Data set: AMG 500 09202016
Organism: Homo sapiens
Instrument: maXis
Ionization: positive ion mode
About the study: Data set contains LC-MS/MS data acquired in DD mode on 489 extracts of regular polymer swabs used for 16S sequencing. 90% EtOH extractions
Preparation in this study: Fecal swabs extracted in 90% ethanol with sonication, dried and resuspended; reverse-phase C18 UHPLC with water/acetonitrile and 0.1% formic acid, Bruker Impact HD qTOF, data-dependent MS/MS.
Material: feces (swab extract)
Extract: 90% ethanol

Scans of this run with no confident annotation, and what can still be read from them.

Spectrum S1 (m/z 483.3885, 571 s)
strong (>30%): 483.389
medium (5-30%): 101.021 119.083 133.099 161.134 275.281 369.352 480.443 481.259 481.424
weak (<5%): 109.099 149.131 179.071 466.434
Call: Small ions: 149.131 C11H17+.

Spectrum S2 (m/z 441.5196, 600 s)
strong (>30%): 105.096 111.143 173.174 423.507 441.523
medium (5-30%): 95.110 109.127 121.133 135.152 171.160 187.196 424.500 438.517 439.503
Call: Losses from the precursor: H2O to 423.507.

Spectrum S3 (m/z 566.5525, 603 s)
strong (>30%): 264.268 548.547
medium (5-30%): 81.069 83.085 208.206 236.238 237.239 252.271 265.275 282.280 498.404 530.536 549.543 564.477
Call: Main product ions: 264.268 C18H34N+, 83.085 C6H11+, 81.069 C6H9+. Tentatively the lipid Cer 36:1;O2 (C36H71NO3, [M+H]+).

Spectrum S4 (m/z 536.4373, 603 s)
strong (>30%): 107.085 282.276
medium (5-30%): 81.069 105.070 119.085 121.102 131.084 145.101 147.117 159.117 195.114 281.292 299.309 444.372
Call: Small ions: 147.117 C11H15+, 131.084 C10H11+, 119.085 C9H11+, 107.085 C8H11+, 105.070 C8H9+, 81.069 C6H9+.

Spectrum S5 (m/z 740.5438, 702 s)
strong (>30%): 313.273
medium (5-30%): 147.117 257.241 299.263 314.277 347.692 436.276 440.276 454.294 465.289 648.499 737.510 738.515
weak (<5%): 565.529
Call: Peaks explained: 440.276 C20H43NO7P+, 147.117 C11H15+. Ion formula probably C38H79NO10P+.

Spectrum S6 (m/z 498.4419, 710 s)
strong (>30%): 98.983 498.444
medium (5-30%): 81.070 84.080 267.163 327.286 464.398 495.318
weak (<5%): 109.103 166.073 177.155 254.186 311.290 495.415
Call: Small ions: 84.080 C5H10N+. Often a marker: 84.080 (lysine or pipecolate immonium); isomers are possible.

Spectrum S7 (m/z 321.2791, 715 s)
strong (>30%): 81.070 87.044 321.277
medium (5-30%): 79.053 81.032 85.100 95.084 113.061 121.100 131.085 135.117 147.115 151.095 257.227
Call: Main product ions: 121.100 C9H13+, 95.084 C7H11+, 87.044 C4H7O2+, 85.100 C6H13+, 81.070 C6H9+, 81.032 C5H5O+. Tentatively the lipid FA 21:3 (C21H36O2, [M+H]+).

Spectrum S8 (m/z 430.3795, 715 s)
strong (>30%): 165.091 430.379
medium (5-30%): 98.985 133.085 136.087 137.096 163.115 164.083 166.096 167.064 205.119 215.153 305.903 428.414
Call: Small ions: 137.096 C9H13O+, 133.085 C6H13O3+.

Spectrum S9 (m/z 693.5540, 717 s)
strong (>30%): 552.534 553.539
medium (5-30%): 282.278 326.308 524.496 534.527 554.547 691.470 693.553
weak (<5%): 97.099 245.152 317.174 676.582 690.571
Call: Losses from the precursor: C2H8NO4P to 552.534. Assigned ions: 554.547 C35H72NO3+, 552.534 C35H70NO3+, 282.278 C18H36NO+. Probably PE-Cer 35:0;O3, C37H77N2O7P, as [M+H]+.
